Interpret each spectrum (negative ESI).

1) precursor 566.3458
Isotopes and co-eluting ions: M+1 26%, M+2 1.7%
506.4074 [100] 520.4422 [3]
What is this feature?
Ion formula C27H53NO9P-; adduct and structure open. A better scan would help confirm this. Much of the strong signal is not assigned to this ion. Elutes at 95.0 min. Collision energy 35.

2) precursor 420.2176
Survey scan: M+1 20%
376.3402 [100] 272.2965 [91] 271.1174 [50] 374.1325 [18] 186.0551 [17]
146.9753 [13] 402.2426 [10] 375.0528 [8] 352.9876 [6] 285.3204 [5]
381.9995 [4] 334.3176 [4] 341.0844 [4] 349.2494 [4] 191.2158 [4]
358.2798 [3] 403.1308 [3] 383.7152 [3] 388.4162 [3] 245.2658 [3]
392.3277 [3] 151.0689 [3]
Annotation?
Ion formula probably C26H30NO4-. A better scan would help confirm this. Much of the strong signal is not assigned to this ion. Elutes at 95.1 min. Collision energy 35.

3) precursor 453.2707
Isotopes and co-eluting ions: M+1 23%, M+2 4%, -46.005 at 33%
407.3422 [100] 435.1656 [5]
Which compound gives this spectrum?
Ion formula probably C22H37N4O6-. A better scan would help confirm this. Much of the strong signal is not assigned to this ion. Elutes at 95.2 min. Collision energy 35.

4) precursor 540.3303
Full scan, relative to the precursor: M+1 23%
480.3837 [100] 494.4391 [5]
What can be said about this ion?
Ion formula C25H51NO9P-; adduct and structure open. Much of the strong signal is not assigned to this ion. Elutes at 95.4 min. Collision energy 35.

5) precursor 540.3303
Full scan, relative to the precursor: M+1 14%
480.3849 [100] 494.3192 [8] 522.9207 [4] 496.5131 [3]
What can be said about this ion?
Ion formula probably C25H51NO9P-. Much of the strong signal is not assigned to this ion. Elutes at 95.9 min. Collision energy 35.

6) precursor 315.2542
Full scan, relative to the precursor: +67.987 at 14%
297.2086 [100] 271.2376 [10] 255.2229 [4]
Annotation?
Ion formula probably C18H35O4-. Much of the strong signal is not assigned to this ion. Elutes at 96.0 min. Collision energy 35.

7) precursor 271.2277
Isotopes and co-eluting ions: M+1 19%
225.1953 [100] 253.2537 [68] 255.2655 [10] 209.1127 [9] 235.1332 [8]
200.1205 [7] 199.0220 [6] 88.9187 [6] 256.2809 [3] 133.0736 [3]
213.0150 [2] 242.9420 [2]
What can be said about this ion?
Ion formula probably C16H31O3-. Much of the strong signal is not assigned to this ion. Elutes at 96.1 min. Collision energy 35.

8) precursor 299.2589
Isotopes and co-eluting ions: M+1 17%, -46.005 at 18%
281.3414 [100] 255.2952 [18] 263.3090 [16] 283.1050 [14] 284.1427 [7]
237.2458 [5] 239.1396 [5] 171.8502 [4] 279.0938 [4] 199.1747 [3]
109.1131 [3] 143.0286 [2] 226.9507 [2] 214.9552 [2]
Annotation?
Ion formula probably C18H35O3-. Much of the strong signal is not assigned to this ion. Elutes at 96.1 min. Collision energy 35.

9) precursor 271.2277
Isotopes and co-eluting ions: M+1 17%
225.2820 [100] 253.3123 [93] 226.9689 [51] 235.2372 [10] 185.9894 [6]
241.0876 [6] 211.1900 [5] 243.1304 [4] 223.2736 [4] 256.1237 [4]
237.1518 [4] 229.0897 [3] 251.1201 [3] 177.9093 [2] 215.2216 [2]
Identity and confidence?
Ion formula probably C16H31O3-. Much of the strong signal is not assigned to this ion. Elutes at 96.5 min. Collision energy 35.

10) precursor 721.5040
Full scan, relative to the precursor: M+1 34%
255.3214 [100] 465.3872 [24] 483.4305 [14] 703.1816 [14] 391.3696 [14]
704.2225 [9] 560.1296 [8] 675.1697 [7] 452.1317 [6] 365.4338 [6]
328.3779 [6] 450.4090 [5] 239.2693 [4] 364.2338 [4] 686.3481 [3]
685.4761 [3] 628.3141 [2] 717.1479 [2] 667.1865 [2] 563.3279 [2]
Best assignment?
Ion formula probably C38H74O10P-. Much of the strong signal is not assigned to this ion. Elutes at 96.6 min. Collision energy 35.

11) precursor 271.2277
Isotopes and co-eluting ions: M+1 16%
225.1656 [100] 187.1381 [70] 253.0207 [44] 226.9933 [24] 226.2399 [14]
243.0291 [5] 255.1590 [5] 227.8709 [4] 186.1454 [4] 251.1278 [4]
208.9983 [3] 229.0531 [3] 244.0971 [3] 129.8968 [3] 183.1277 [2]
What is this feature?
Ion formula probably C16H31O3-. Much of the strong signal is not assigned to this ion. Elutes at 96.9 min. Collision energy 35.

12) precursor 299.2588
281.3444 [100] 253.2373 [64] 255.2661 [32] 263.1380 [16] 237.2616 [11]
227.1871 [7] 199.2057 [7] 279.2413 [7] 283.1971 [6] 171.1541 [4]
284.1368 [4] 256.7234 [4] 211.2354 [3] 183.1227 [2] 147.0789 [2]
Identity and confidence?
Ion formula probably C18H35O3-. Much of the strong signal is not assigned to this ion. Elutes at 97.1 min. Collision energy 35.

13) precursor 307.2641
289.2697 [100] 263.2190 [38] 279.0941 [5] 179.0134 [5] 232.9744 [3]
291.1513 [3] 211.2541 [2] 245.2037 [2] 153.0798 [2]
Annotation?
Ion formula probably C20H35O2-. Much of the strong signal is not assigned to this ion. Elutes at 97.3 min. Collision energy 35.

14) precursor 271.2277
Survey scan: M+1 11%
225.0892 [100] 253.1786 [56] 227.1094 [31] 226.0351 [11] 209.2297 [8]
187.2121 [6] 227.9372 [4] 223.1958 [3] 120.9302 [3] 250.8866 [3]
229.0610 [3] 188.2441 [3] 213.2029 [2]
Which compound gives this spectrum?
Ion formula C16H31O3-; adduct and structure open. A better scan would help confirm this. Much of the strong signal is not assigned to this ion. Elutes at 97.4 min. Collision energy 35.

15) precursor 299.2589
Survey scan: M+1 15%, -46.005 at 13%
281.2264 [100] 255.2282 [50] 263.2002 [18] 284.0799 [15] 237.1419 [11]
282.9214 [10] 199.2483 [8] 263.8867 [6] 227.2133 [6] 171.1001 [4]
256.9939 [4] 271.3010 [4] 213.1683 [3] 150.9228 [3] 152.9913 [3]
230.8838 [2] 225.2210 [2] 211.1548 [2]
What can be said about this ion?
Ion formula probably C18H35O3-. Much of the strong signal is not assigned to this ion. Elutes at 97.5 min. Collision energy 35.

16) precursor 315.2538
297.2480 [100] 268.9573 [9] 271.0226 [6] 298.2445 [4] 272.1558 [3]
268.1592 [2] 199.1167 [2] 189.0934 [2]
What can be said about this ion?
Ion C18H35O4-, likely [M-H]- of C18H36O4; structure open. Much of the strong signal is not assigned to this ion. Elutes at 97.6 min. Collision energy 35.

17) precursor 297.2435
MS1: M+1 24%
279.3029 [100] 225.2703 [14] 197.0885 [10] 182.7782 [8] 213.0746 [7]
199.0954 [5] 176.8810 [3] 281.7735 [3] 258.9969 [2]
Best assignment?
Ion formula probably C18H33O3-. Much of the strong signal is not assigned to this ion. Elutes at 97.8 min. Collision energy 35.

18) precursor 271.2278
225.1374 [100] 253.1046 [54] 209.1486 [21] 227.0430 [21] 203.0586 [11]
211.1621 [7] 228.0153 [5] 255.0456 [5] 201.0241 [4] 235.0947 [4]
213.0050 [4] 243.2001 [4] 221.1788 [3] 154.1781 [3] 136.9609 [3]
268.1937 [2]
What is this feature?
Ion formula probably C16H31O3-. Much of the strong signal is not assigned to this ion. Elutes at 97.8 min. Collision energy 35.

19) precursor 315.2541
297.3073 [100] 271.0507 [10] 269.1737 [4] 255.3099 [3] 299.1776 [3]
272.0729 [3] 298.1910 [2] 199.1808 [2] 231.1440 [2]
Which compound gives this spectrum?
Ion formula probably C18H35O4-. Much of the strong signal is not assigned to this ion. Elutes at 98.4 min. Collision energy 35.

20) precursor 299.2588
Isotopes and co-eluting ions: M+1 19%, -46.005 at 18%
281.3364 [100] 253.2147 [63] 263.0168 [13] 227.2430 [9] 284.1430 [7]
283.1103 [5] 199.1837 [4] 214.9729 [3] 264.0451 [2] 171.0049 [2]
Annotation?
Ion formula probably C18H35O3-. Much of the strong signal is not assigned to this ion. Elutes at 98.4 min. Collision energy 35.

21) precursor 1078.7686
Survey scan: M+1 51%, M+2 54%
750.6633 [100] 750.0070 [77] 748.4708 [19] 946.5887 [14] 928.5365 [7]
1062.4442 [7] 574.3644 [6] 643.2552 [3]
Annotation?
A weak lead: PS 53:5, C59H106NO10P, [M+CH3COO]-. Elutes at 98.7 min. Collision energy 35.
Peaks: 748.4708 C42H69O9P-•; 750.6633 C46H88NO6-

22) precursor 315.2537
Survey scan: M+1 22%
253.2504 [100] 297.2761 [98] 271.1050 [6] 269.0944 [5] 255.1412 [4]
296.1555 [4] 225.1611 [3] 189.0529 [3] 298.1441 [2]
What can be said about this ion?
Ion formula C18H35O4-; adduct and structure open. A better scan would help confirm this. Much of the strong signal is not assigned to this ion. Elutes at 98.8 min. Collision energy 35.

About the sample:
Listed for the study as a whole: Petroselinum crispum, blank sample
Mass spectrometer: LTQ-FT (Thermo Fisher Scientific)
Run details: treatment: cultivation shelf grown; cultivar: Paramount; tissue: root
Project: LC-MS analysis of parsley
Accession: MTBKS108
